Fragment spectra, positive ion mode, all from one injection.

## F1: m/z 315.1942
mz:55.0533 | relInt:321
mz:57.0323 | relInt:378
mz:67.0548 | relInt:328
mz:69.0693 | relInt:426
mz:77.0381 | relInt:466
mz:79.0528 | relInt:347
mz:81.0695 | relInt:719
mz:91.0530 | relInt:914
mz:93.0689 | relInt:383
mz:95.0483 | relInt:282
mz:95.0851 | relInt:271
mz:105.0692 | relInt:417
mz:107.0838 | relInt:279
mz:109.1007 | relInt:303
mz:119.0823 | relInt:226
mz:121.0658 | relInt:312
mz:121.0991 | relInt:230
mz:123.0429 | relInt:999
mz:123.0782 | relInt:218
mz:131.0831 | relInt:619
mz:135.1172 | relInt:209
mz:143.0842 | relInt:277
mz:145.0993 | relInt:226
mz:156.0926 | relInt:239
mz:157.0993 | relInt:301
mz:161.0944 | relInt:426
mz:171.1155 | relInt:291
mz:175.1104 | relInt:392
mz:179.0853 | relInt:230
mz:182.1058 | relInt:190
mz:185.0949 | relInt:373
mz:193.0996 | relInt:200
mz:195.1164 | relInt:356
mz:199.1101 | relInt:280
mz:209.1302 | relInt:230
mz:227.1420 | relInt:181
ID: Composition C20H27O3+; not identified further. A better scan would help confirm this. RT 13.1 min.

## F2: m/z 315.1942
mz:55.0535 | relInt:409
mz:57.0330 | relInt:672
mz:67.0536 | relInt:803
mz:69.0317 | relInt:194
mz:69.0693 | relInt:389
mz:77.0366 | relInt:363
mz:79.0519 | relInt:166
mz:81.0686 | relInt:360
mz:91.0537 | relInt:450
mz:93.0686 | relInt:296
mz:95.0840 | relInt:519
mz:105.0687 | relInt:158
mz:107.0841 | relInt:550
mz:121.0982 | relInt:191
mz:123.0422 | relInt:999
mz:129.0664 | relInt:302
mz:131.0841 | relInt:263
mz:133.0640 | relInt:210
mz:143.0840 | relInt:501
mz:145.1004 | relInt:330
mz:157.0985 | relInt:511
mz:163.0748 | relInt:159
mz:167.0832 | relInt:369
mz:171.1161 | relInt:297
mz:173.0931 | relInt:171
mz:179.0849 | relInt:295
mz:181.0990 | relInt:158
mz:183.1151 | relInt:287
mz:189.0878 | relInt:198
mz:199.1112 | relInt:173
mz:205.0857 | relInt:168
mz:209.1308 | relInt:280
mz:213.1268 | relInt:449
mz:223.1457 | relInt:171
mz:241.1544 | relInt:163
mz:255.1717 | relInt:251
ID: Composition C20H27O3+; not identified further. A better scan would help confirm this. RT 13.1 min.

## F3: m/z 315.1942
mz:55.0549 | relInt:271 | label:C4H7+
mz:57.0334 | relInt:999 | label:C3H5O+
mz:67.0548 | relInt:396 | label:C5H7+
mz:69.0333 | relInt:288 | label:C4H5O+
mz:69.0705 | relInt:542 | label:C5H9+
mz:77.0387 | relInt:310 | label:C6H5+
mz:79.0534 | relInt:370 | label:C6H7+
mz:81.0697 | relInt:409 | label:C6H9+
mz:91.0544 | relInt:285 | label:C7H7+
mz:93.0699 | relInt:316 | label:C7H9+
mz:95.0854 | relInt:180 | label:C7H11+
mz:105.0696 | relInt:591 | label:C8H9+
mz:107.0854 | relInt:339 | label:C8H11+
mz:109.1014 | relInt:207 | label:C8H13+
mz:119.0850 | relInt:405 | label:C9H11+ (C11H16O3 lost)
mz:121.1004 | relInt:177
mz:123.0443 | relInt:979 | label:C7H7O2+ (C13H20O lost)
mz:128.0605 | relInt:172
mz:129.0692 | relInt:228 | label:C10H9+ (C10H18O3 lost)
mz:135.0813 | relInt:204 | label:C9H11O+ (C11H16O2 lost)
mz:141.0691 | relInt:242 | label:C11H9+ (C9H18O3 lost)
mz:142.0783 | relInt:295 | label:C11H10+•
mz:143.0856 | relInt:523 | label:C11H11+ (C9H16O3 lost)
mz:145.1004 | relInt:163 | label:C11H13+ (C9H14O3 lost)
mz:147.0801 | relInt:418 | label:C10H11O+ (C10H16O2 lost)
mz:151.0742 | relInt:301
mz:157.1005 | relInt:464 | label:C12H13+ (C8H14O3 lost)
mz:161.0981 | relInt:173
mz:163.0754 | relInt:468 | label:C10H11O2+ (C10H16O lost)
mz:171.0804 | relInt:170 | label:C12H11O+ (C8H16O2 lost)
mz:173.0948 | relInt:243
mz:180.0912 | relInt:187
mz:184.0885 | relInt:189 | label:C13H12O+•
mz:185.0961 | relInt:195 | label:C13H13O+ (C7H14O2 lost)
mz:187.0752 | relInt:173 | label:C12H11O2+ (C8H16O lost)
mz:227.1423 | relInt:163 | label:C16H19O+ (C4H8O2 lost)
ID: C20H27O3+; most likely C20H26O3 as [M+H]+. No structure assigned. (p = 0.78). RT 13.1 min.

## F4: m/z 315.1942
mz:55.0553 | relInt:147
mz:57.0332 | relInt:315 | label:C3H5O+
mz:67.0544 | relInt:415 | label:C5H7+
mz:69.0330 | relInt:179 | label:C4H5O+
mz:69.0704 | relInt:338 | label:C5H9+
mz:79.0541 | relInt:329 | label:C6H7+
mz:81.0712 | relInt:286
mz:83.0853 | relInt:174 | label:C6H11+
mz:91.0540 | relInt:258 | label:C7H7+
mz:93.0692 | relInt:163 | label:C7H9+
mz:95.0504 | relInt:257
mz:95.0849 | relInt:253 | label:C7H11+
mz:97.0639 | relInt:142 | label:C6H9O+
mz:107.0857 | relInt:219 | label:C8H11+
mz:117.0689 | relInt:269
mz:119.0866 | relInt:141 | label:C9H11+ (C11H16O3 lost)
mz:121.0654 | relInt:191 | label:C8H9O+ (C12H18O2 lost)
mz:123.0439 | relInt:999 | label:C7H7O2+ (C13H20O lost)
mz:123.1175 | relInt:205 | label:C9H15+ (C11H12O3 lost)
mz:128.0619 | relInt:193 | label:C10H8+•
mz:143.0847 | relInt:248 | label:C11H11+ (C9H16O3 lost)
mz:157.1005 | relInt:201 | label:C12H13+ (C8H14O3 lost)
mz:159.1154 | relInt:207
mz:163.0760 | relInt:203 | label:C10H11O2+ (C10H16O lost)
mz:165.0696 | relInt:152 | label:C13H9+ (C7H18O3 lost)
mz:166.0772 | relInt:256 | label:C13H10+•
mz:171.0809 | relInt:290 | label:C12H11O+ (C8H16O2 lost)
mz:173.0954 | relInt:265 | label:C12H13O+ (C8H14O2 lost)
mz:175.1110 | relInt:238 | label:C12H15O+ (C8H12O2 lost)
mz:178.0767 | relInt:141
mz:183.1174 | relInt:207 | label:C14H15+ (C6H12O3 lost)
mz:185.0588 | relInt:141 | label:C12H9O2+ (C8H18O lost)
mz:189.0904 | relInt:238 | label:C12H13O2+ (C8H14O lost)
mz:199.1100 | relInt:184
mz:211.1109 | relInt:226 | label:C15H15O+ (C5H12O2 lost)
mz:255.1746 | relInt:200 | label:C18H23O+ (C2H4O2 lost)
ID: C20H27O3+; most likely C20H26O3 as [M+H]+. No structure assigned. (p = 0.71). RT 13.0 min.

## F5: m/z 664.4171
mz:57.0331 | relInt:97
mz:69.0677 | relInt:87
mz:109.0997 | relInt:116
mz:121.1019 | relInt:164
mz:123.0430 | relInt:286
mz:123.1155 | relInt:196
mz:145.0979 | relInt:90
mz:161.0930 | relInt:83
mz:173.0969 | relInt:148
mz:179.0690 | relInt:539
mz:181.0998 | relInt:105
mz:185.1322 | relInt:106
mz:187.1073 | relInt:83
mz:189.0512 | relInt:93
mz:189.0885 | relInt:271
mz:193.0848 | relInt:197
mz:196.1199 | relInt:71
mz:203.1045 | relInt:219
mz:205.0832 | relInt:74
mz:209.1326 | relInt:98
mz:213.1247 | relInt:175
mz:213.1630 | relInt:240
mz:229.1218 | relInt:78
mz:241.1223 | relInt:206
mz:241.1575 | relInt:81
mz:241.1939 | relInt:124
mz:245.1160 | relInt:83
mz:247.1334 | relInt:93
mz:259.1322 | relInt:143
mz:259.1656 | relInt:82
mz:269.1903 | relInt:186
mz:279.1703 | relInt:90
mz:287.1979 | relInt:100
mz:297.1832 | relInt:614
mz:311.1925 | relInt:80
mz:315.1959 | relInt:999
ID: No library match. Formula: undetermined. Fragments with one fitting formula: 57.0331 C3H5O+. RT 13.1 min.

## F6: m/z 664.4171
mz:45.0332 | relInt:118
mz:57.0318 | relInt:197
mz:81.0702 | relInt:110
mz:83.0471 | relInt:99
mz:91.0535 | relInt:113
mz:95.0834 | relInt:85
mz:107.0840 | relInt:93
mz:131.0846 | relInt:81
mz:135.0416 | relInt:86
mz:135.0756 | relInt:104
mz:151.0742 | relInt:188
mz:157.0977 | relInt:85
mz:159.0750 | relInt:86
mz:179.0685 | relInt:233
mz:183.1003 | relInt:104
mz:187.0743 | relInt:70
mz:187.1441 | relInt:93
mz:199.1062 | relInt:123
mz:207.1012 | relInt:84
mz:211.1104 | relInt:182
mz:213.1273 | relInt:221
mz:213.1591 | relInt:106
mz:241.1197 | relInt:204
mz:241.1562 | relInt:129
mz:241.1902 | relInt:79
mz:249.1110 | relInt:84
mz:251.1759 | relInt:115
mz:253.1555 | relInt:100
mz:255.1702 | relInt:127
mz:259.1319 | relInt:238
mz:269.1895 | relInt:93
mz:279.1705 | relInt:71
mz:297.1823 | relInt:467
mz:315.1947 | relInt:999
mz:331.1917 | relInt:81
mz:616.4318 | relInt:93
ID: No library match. Formula: undetermined. Fragments with one fitting formula: 81.0702 C6H9+, 45.0332 C2H5O+. RT 13.1 min.

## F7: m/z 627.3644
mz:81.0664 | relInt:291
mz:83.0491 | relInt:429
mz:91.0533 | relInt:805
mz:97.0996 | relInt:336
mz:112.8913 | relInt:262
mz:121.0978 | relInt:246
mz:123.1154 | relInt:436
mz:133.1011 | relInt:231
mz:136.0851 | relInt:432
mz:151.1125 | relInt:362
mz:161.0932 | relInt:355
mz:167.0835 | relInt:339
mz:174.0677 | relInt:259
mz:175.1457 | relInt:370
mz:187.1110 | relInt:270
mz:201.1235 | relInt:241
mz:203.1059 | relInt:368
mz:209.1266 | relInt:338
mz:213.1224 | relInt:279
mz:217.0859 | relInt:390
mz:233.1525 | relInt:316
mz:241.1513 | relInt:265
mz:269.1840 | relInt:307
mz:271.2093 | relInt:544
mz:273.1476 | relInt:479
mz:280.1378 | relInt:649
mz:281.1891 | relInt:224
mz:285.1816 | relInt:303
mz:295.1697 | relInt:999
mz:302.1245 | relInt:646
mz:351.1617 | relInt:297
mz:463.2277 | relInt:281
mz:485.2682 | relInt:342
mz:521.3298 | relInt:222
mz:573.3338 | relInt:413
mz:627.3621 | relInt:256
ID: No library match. Formula: undetermined. Mass differences fit 3 H2O to 573.3338. Fragments with one fitting formula: 151.1125 C10H15O+, 133.1011 C10H13+, 83.0491 C5H7O+. RT 13.1 min.

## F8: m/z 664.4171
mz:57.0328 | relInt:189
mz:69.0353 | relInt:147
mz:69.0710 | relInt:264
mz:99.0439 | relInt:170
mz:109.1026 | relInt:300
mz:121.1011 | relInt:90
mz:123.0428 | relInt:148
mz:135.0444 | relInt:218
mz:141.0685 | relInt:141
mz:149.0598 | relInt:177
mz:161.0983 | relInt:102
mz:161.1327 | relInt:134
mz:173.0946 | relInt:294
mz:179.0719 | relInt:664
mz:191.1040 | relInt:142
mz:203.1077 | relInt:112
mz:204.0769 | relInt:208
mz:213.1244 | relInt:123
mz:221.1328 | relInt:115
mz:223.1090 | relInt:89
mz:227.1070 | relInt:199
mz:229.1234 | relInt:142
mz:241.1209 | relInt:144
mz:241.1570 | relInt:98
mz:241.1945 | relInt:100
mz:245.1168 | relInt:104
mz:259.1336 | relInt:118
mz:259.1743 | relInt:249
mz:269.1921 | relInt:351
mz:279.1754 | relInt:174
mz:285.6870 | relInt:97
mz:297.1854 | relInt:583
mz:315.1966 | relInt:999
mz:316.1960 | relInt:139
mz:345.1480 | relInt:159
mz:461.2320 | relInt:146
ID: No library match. Formula: undetermined. Fragments with one fitting formula: 161.1327 C12H17+, 57.0328 C3H5O+. RT 13.0 min.

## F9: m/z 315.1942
mz:55.0173 | relInt:271 | label:C3H3O+
mz:55.0550 | relInt:504 | label:C4H7+
mz:57.0335 | relInt:443 | label:C3H5O+
mz:57.0697 | relInt:144 | label:C4H9+
mz:67.0555 | relInt:212
mz:69.0702 | relInt:220 | label:C5H9+
mz:79.0552 | relInt:124 | label:C6H7+
mz:81.0698 | relInt:478 | label:C6H9+
mz:93.0692 | relInt:280 | label:C7H9+
mz:95.0846 | relInt:124 | label:C7H11+
mz:97.0650 | relInt:120 | label:C6H9O+
mz:105.0697 | relInt:168 | label:C8H9+
mz:107.0855 | relInt:198 | label:C8H11+
mz:119.0853 | relInt:253 | label:C9H11+ (C11H16O3 lost)
mz:123.0447 | relInt:999 | label:C7H7O2+ (C13H20O lost)
mz:123.0803 | relInt:274 | label:C8H11O+ (C12H16O2 lost)
mz:123.1149 | relInt:114
mz:128.0607 | relInt:148
mz:142.0777 | relInt:188 | label:C11H10+•
mz:143.0852 | relInt:141 | label:C11H11+ (C9H16O3 lost)
mz:157.1018 | relInt:293 | label:C12H13+ (C8H14O3 lost)
mz:161.0953 | relInt:365 | label:C11H13O+ (C9H14O2 lost)
mz:163.0753 | relInt:364 | label:C10H11O2+ (C10H16O lost)
mz:171.0805 | relInt:143 | label:C12H11O+ (C8H16O2 lost)
mz:171.1181 | relInt:233
mz:175.1120 | relInt:207 | label:C12H15O+ (C8H12O2 lost)
mz:179.0851 | relInt:246
mz:183.1170 | relInt:142 | label:C14H15+ (C6H12O3 lost)
mz:185.0946 | relInt:295
mz:185.1316 | relInt:344 | label:C14H17+ (C6H10O3 lost)
mz:189.1267 | relInt:123 | label:C13H17O+ (C7H10O2 lost)
mz:193.1008 | relInt:188
mz:198.1044 | relInt:117 | label:C14H14O+•
mz:199.1477 | relInt:153 | label:C15H19+ (C5H8O3 lost)
mz:213.1271 | relInt:168 | label:C15H17O+ (C5H10O2 lost)
mz:255.1744 | relInt:201 | label:C18H23O+ (C2H4O2 lost)
ID: [M+H]+ of C20H26O3; probably 4-Oxoretinoic acid, CC(C=CC1=C(C)C(=O)CCC1(C)C)=CC=CC(C)=CC(=O)O or a near isomer. (p = 0.80). RT 13.0 min.
Ranked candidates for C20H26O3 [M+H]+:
- 4-Oxoretinoic acid, CC(C=CC1=C(C)C(=O)CCC1(C)C)=CC=CC(C)=CC(=O)O (45%)
- CC=C(C)C(=O)OC1c2c(C)coc2CC2=CCCC(C)C21C (4%)
- not listed (51%)

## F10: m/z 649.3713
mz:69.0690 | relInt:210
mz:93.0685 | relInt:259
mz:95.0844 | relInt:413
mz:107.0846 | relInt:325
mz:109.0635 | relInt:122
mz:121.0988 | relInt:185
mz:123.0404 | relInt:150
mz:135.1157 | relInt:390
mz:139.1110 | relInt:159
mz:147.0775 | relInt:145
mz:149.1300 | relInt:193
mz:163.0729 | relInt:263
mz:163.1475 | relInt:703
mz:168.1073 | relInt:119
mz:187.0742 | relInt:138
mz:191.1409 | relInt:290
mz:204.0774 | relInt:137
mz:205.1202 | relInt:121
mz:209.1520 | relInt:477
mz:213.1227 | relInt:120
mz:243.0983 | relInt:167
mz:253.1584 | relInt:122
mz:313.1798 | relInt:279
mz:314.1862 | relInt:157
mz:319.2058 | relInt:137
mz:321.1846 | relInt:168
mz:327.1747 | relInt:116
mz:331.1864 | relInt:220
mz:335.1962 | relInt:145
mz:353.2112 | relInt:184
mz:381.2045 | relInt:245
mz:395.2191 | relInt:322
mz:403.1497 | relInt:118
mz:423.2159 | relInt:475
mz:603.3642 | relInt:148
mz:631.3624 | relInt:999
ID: Best ion formula, uncertain: C39H53O8+. RT 13.1 min.

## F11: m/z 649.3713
mz:69.0695 | relInt:328 | label:C5H9+
mz:77.0359 | relInt:220
mz:83.0840 | relInt:223
mz:95.0842 | relInt:270
mz:107.0846 | relInt:950 | label:C8H11+
mz:119.0847 | relInt:383 | label:C9H11+
mz:121.0984 | relInt:202
mz:123.0414 | relInt:274
mz:133.1005 | relInt:200 | label:C10H13+
mz:135.1154 | relInt:674
mz:149.1316 | relInt:277 | label:C11H17+
mz:161.1314 | relInt:293
mz:163.0731 | relInt:198
mz:163.1461 | relInt:734
mz:173.0937 | relInt:284
mz:177.0904 | relInt:331 | label:C11H13O2+
mz:191.1425 | relInt:742 | label:C13H19O+
mz:209.1530 | relInt:712 | label:C13H21O2+
mz:213.1275 | relInt:199 | label:C15H17O+
mz:225.1267 | relInt:233 | label:C16H17O+
mz:229.1201 | relInt:250
mz:229.1576 | relInt:197
mz:259.0613 | relInt:225 | label:C14H11O5+
mz:281.1503 | relInt:201
mz:301.1787 | relInt:195 | label:C19H25O3+
mz:313.1794 | relInt:315 | label:C20H25O3+
mz:321.1482 | relInt:195 | label:C21H21O3+
mz:331.1903 | relInt:381 | label:C20H27O4+
mz:381.2037 | relInt:238
mz:399.2166 | relInt:211 | label:C24H31O5+
mz:423.2130 | relInt:413
mz:441.2234 | relInt:322
mz:463.2468 | relInt:259 | label:C29H35O5+ (C10H18O3 lost)
mz:543.3438 | relInt:202
mz:631.3626 | relInt:999 | label:C39H51O7+ (H2O lost)
mz:649.3702 | relInt:519 | label:precursor
ID: Best ion formula, uncertain: C39H53O8+. (p = 0.61). RT 13.1 min.

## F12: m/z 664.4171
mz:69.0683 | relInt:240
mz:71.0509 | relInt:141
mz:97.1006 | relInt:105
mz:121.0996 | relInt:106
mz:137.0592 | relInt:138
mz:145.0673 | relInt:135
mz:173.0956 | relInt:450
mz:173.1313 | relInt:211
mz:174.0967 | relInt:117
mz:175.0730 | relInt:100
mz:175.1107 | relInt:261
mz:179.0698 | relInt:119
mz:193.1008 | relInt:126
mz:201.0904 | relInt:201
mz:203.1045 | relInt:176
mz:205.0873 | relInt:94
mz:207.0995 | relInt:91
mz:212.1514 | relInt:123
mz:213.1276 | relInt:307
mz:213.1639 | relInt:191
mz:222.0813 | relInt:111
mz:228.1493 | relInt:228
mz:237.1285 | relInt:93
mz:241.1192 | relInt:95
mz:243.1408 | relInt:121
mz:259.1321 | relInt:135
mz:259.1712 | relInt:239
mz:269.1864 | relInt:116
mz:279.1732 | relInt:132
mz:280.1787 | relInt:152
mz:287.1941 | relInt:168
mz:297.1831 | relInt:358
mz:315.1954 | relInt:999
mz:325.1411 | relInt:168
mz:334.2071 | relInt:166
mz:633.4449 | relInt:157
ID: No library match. Formula: undetermined. Fragments with one fitting formula: 97.1006 C7H13+. RT 13.1 min.

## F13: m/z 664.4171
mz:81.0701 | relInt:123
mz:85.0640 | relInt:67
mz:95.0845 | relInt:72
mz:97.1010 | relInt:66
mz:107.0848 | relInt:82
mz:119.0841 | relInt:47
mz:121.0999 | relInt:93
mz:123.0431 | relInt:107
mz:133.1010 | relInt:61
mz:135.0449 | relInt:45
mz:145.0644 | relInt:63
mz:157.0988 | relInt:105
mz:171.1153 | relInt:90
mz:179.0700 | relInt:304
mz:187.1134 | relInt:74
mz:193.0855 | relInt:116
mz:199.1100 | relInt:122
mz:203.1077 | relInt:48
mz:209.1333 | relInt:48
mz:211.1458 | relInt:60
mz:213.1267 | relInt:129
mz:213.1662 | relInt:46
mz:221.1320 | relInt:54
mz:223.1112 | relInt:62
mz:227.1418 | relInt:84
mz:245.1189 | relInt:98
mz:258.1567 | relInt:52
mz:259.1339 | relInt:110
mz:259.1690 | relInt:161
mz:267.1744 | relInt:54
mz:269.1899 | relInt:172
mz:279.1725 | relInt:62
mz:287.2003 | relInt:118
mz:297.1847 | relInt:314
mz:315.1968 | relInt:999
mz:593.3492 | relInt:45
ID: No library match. Formula: undetermined. Fragments with one fitting formula: 133.1010 C10H13+, 97.1010 C7H13+, 81.0701 C6H9+. RT 13.0 min.

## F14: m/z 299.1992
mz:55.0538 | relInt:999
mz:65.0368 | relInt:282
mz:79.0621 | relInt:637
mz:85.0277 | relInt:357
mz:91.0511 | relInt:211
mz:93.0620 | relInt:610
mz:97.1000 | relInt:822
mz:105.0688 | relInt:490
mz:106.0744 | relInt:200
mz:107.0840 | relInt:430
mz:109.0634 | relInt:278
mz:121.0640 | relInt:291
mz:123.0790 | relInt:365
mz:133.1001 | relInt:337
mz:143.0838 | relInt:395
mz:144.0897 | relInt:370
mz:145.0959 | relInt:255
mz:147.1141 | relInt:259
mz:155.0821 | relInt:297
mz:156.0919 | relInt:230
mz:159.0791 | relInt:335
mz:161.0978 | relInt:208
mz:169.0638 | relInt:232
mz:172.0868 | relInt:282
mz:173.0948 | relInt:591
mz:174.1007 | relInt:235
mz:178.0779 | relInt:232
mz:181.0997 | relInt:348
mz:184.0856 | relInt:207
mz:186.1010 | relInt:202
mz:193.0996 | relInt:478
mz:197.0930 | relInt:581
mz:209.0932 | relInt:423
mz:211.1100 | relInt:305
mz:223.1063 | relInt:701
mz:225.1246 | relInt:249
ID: Best ion formula, uncertain: C20H27O2+. Much of the strong signal is not assigned to this ion. RT 13.0 min.

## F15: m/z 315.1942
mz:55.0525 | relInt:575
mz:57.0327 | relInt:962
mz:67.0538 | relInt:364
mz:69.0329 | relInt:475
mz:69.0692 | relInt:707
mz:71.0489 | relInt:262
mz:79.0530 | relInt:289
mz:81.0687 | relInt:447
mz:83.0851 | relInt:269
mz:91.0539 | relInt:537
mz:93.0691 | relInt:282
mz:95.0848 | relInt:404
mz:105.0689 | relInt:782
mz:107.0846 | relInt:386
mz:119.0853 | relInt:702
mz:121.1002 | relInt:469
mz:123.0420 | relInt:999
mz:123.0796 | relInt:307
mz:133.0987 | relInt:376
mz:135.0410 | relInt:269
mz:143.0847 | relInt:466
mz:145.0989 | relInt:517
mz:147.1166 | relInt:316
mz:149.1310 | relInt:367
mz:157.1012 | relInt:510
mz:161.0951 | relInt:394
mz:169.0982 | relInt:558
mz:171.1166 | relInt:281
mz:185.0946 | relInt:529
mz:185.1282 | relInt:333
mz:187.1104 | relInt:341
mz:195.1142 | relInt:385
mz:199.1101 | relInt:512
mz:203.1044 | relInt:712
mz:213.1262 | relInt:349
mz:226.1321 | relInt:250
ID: Composition C20H27O3+; not identified further. RT 13.0 min.

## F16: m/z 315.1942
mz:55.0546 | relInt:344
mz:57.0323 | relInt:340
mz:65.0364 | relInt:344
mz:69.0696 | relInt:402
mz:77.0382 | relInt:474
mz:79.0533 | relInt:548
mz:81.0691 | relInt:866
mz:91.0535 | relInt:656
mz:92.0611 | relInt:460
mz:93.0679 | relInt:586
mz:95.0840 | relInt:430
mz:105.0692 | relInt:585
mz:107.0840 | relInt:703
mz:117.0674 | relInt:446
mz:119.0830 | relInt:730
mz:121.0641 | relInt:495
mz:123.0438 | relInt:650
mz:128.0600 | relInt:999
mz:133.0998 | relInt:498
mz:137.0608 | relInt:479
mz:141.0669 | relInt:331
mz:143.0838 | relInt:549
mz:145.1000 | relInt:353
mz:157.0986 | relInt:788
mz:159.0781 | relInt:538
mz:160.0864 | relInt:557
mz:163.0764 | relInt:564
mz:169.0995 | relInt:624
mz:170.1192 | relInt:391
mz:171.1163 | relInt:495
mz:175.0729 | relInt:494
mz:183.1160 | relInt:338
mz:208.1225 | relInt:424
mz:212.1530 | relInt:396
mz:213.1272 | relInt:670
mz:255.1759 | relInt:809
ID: C20H27O3+; most likely C20H26O3 as [M+H]+. No structure assigned. RT 13.1 min.

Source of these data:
Species: Sandwithia guyanensis
Mass spectrometer: 6520 Quadrupole Time-of-Flight LC/MS
Preparation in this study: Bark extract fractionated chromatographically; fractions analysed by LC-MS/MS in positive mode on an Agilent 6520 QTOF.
Sample: material: bark; fraction: F6
Data set: Sandwithia guyanensis extract and fractions
